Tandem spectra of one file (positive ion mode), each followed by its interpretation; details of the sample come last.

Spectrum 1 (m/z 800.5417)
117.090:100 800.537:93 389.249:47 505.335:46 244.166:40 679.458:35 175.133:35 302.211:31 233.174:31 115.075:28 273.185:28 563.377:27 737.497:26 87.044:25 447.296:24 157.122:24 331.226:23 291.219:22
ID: Ion formula probably C43H79NO10P+. A better scan would help confirm this. Elutes at 8.8 min.
Fragment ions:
  87.044 C4H7O2+
  115.075 C6H11O2+
  117.090 C6H13O2+
  157.122 C9H17O2+
  175.133 C9H19O3+
  233.174 C12H25O4+
  273.185 C18H25O2+
  291.219 C18H29NO2+•
  302.211 C19H28NO2+
  331.226 C21H31O3+
  679.458 C38H66NO7P+•
  737.497 C41H72NO8P+•
  800.537 precursor

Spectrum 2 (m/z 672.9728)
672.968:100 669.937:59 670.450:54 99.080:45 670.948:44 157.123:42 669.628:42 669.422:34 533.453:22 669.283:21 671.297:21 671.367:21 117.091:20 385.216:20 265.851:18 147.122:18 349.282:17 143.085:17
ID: Small ions: 157.123 C9H17O2+, 143.085 C11H11+, 117.091 C6H13O2+. No formula scored well. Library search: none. Elutes at 8.8 min.

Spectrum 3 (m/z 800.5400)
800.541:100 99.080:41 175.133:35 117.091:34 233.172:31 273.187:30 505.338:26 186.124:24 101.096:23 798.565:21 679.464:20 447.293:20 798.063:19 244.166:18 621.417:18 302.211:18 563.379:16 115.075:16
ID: Ion formula probably C43H79NO10P+. A better scan would help confirm this. Elutes at 8.8 min.
Fragment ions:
  99.080 C6H11O+
  101.096 C6H13O+
  115.075 C6H11O2+
  117.091 C6H13O2+
  175.133 C9H19O3+
  302.211 C19H28NO2+
  621.417 C35H60NO6P+•
  800.541 precursor

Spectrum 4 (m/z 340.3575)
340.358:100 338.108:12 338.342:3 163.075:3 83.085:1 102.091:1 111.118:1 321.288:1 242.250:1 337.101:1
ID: Ion formula probably C22H46NO+. Elutes at 8.9 min.

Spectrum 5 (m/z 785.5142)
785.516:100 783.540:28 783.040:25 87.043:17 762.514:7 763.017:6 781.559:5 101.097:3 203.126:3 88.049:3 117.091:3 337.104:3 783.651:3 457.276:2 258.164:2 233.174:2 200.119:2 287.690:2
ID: Small ions: 117.091 C6H13O2+, 101.097 C6H13O+, 87.043 C4H7O2+. No formula scored well. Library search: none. Elutes at 8.9 min.

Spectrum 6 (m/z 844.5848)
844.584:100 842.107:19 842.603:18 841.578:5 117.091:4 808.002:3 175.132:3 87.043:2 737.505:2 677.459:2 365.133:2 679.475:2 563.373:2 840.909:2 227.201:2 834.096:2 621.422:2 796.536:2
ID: Small ions: 117.091 C6H13O2+, 87.043 C4H7O2+. No formula scored well. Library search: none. Elutes at 8.9 min.

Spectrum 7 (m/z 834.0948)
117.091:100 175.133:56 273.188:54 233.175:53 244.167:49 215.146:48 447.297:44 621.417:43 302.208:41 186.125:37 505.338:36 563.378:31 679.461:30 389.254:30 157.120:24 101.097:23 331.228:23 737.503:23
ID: Small ions: 117.091 C6H13O2+, 101.097 C6H13O+. No formula scored well. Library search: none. Elutes at 8.9 min.

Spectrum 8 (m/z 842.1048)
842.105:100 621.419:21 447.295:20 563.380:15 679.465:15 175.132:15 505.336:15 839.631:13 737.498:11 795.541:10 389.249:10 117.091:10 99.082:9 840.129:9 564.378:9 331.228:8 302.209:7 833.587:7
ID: Small ions: 117.091 C6H13O2+. No formula scored well. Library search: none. Elutes at 8.9 min.

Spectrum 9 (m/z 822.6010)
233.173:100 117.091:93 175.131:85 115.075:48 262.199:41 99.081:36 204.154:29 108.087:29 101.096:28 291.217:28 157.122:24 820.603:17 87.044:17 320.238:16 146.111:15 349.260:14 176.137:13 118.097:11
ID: Small ions: 157.122 C9H17O2+, 87.044 C4H7O2+. No formula scored well. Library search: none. Elutes at 8.9 min.

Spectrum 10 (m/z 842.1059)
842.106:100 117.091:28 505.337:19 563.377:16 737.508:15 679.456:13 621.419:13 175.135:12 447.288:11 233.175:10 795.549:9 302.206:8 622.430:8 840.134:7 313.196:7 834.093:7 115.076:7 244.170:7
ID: Small ions: 117.091 C6H13O2+, 115.076 C6H11O2+. No formula scored well. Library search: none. Elutes at 8.9 min.

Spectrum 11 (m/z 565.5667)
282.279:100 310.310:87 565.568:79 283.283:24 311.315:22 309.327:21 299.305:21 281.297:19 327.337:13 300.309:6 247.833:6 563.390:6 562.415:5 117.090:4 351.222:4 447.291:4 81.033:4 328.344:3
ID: [M+H]+ of C36H72N2O2; probably N-[2-(hexadecanoylamino)ethyl]octadecanamide, CCCCCCCCCCCCCCCCCC(=O)NCCNC(=O)CCCCCCCCCCCCCCC or a near isomer. Likely class: Fatty Acyls. A better scan would help confirm this. Elutes at 9.0 min.
Chance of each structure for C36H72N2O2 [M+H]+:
  74% N-[2-(hexadecanoylamino)ethyl]octadecanamide, CCCCCCCCCCCCCCCCCC(=O)NCCNC(=O)CCCCCCCCCCCCCCC
  26% none of these
Fragment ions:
  282.279 C18H36NO+
  299.305 C18H39N2O+
  310.310 C20H40NO+
  327.337 C20H43N2O+
  565.568 precursor

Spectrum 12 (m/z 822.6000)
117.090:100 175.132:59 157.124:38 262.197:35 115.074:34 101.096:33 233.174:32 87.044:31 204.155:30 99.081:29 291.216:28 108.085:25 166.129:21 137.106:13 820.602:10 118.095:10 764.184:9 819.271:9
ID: Small ions: 137.106 C8H13N2+, 101.096 C6H13O+, 99.081 C6H11O+, 87.044 C4H7O2+. No formula scored well. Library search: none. Elutes at 9.0 min.

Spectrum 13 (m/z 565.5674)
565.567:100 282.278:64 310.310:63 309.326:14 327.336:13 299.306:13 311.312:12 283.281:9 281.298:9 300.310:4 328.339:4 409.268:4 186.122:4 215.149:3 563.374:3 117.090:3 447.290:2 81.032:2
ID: [M+H]+ of C36H72N2O2; probably N-[2-(hexadecanoylamino)ethyl]octadecanamide, CCCCCCCCCCCCCCCCCC(=O)NCCNC(=O)CCCCCCCCCCCCCCC or a near isomer. Elutes at 9.0 min.
Chance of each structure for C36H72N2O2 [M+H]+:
  72% N-[2-(hexadecanoylamino)ethyl]octadecanamide, CCCCCCCCCCCCCCCCCC(=O)NCCNC(=O)CCCCCCCCCCCCCCC
  28% none of these
Fragment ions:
  282.278 C18H36NO+
  299.306 C18H39N2O+
  309.326 C20H41N2+
  310.310 C20H40NO+
  327.336 C20H43N2O+
  565.567 precursor

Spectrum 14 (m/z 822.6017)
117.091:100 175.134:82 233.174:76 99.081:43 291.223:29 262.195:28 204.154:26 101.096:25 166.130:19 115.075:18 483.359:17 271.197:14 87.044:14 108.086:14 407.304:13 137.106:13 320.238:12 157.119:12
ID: Small ions: 117.091 C6H13O2+, 115.075 C6H11O2+, 101.096 C6H13O+, 87.044 C4H7O2+. No formula scored well. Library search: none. Elutes at 9.0 min.

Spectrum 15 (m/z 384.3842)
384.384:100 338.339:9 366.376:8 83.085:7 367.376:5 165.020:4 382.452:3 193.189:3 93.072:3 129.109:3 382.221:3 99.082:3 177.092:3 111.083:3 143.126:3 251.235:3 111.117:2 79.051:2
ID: The ion is C24H50NO2+. Elutes at 9.0 min.

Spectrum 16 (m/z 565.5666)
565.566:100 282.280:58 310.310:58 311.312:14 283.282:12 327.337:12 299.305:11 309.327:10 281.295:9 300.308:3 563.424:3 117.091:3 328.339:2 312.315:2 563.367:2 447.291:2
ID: [M+H]+ of C36H72N2O2; probably N-[2-(hexadecanoylamino)ethyl]octadecanamide, CCCCCCCCCCCCCCCCCC(=O)NCCNC(=O)CCCCCCCCCCCCCCC or a near isomer. Elutes at 9.0 min.
Chance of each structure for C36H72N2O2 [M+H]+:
  72% N-[2-(hexadecanoylamino)ethyl]octadecanamide, CCCCCCCCCCCCCCCCCC(=O)NCCNC(=O)CCCCCCCCCCCCCCC
  28% none of these
Fragment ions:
  117.091 C6H13O2+
  281.295 C18H37N2+
  282.280 C18H36NO+
  299.305 C18H39N2O+
  309.327 C20H41N2+
  310.310 C20H40NO+
  327.337 C20H43N2O+
  565.566 precursor

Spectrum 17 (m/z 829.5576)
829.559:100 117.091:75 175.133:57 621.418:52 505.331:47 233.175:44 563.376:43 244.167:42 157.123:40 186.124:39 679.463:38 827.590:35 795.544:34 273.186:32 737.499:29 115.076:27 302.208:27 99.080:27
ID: Small ions: 157.123 C9H17O2+, 117.091 C6H13O2+, 115.076 C6H11O2+. No formula scored well. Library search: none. Elutes at 9.0 min.

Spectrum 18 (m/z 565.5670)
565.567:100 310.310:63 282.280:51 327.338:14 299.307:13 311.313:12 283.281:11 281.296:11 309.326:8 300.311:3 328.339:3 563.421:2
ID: [M+H]+ of C36H72N2O2; probably N-[2-(hexadecanoylamino)ethyl]octadecanamide, CCCCCCCCCCCCCCCCCC(=O)NCCNC(=O)CCCCCCCCCCCCCCC or a near isomer. A better scan would help confirm this. Elutes at 9.0 min.
Chance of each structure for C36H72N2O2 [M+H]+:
  74% N-[2-(hexadecanoylamino)ethyl]octadecanamide, CCCCCCCCCCCCCCCCCC(=O)NCCNC(=O)CCCCCCCCCCCCCCC
  26% none of these
Fragment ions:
  282.280 C18H36NO+
  309.326 C20H41N2+
  310.310 C20H40NO+
  327.338 C20H43N2O+
  565.567 precursor

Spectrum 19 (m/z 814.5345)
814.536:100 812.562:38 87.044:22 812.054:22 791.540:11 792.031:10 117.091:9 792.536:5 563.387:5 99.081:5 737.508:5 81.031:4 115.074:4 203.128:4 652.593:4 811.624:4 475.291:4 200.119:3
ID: Small ions: 117.091 C6H13O2+, 99.081 C6H11O+, 87.044 C4H7O2+. No formula scored well. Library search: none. Elutes at 9.0 min.

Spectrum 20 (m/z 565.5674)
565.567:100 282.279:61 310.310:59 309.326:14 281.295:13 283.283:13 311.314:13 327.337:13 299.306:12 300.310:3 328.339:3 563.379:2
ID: [M+H]+ of C36H72N2O2; probably N-[2-(hexadecanoylamino)ethyl]octadecanamide, CCCCCCCCCCCCCCCCCC(=O)NCCNC(=O)CCCCCCCCCCCCCCC or a near isomer. Elutes at 9.0 min.
Chance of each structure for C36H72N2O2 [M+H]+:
  73% N-[2-(hexadecanoylamino)ethyl]octadecanamide, CCCCCCCCCCCCCCCCCC(=O)NCCNC(=O)CCCCCCCCCCCCCCC
  27% none of these
Fragment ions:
  281.295 C18H37N2+
  282.279 C18H36NO+
  299.306 C18H39N2O+
  309.326 C20H41N2+
  310.310 C20H40NO+
  327.337 C20H43N2O+
  565.567 precursor

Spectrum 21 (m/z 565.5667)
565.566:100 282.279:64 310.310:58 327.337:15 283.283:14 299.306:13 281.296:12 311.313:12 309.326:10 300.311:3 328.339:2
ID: [M+H]+ of C36H72N2O2; probably N-[2-(hexadecanoylamino)ethyl]octadecanamide, CCCCCCCCCCCCCCCCCC(=O)NCCNC(=O)CCCCCCCCCCCCCCC or a near isomer. Likely class: Fatty Acyls. Elutes at 9.0 min.
Chance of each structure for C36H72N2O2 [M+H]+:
  73% N-[2-(hexadecanoylamino)ethyl]octadecanamide, CCCCCCCCCCCCCCCCCC(=O)NCCNC(=O)CCCCCCCCCCCCCCC
  27% none of these
Fragment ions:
  281.296 C18H37N2+
  282.279 C18H36NO+
  299.306 C18H39N2O+
  309.326 C20H41N2+
  310.310 C20H40NO+
  327.337 C20H43N2O+
  565.566 precursor

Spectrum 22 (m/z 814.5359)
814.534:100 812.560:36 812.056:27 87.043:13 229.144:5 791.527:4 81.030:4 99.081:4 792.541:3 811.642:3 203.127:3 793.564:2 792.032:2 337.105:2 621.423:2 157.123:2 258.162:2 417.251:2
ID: Small ions: 99.081 C6H11O+, 87.043 C4H7O2+. No formula scored well. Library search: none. Elutes at 9.0 min.

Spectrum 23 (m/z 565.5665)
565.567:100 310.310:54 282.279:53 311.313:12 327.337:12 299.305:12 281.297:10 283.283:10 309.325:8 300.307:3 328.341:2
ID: [M+H]+ of C36H72N2O2; probably N-[2-(hexadecanoylamino)ethyl]octadecanamide, CCCCCCCCCCCCCCCCCC(=O)NCCNC(=O)CCCCCCCCCCCCCCC or a near isomer. Likely class: Fatty Acyls. Elutes at 9.0 min.
Chance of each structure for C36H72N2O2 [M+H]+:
  73% N-[2-(hexadecanoylamino)ethyl]octadecanamide, CCCCCCCCCCCCCCCCCC(=O)NCCNC(=O)CCCCCCCCCCCCCCC
  27% none of these
Fragment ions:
  282.279 C18H36NO+
  299.305 C18H39N2O+
  309.325 C20H41N2+
  310.310 C20H40NO+
  327.337 C20H43N2O+
  565.567 precursor

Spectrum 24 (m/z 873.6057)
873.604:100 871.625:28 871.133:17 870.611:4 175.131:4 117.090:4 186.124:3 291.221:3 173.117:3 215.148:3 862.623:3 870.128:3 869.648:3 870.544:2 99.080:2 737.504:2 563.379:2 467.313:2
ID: Small ions: 173.117 C9H17O3+, 99.080 C6H11O+. No formula scored well. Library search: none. Elutes at 9.1 min.

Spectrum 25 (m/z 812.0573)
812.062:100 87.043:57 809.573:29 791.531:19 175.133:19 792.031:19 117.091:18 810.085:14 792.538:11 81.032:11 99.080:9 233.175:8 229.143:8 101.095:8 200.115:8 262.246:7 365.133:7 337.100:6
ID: Small ions: 117.091 C6H13O2+, 87.043 C4H7O2+. No formula scored well. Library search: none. Elutes at 9.1 min.

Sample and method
Source: Homo sapiens
Mass spectrometer: maXis
Study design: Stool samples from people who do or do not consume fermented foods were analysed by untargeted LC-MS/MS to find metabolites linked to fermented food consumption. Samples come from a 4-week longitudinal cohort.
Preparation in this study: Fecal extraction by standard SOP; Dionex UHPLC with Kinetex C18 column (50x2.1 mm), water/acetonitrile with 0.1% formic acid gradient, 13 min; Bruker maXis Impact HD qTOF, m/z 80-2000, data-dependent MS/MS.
Material: feces
Project: Danone fermentation study
Repository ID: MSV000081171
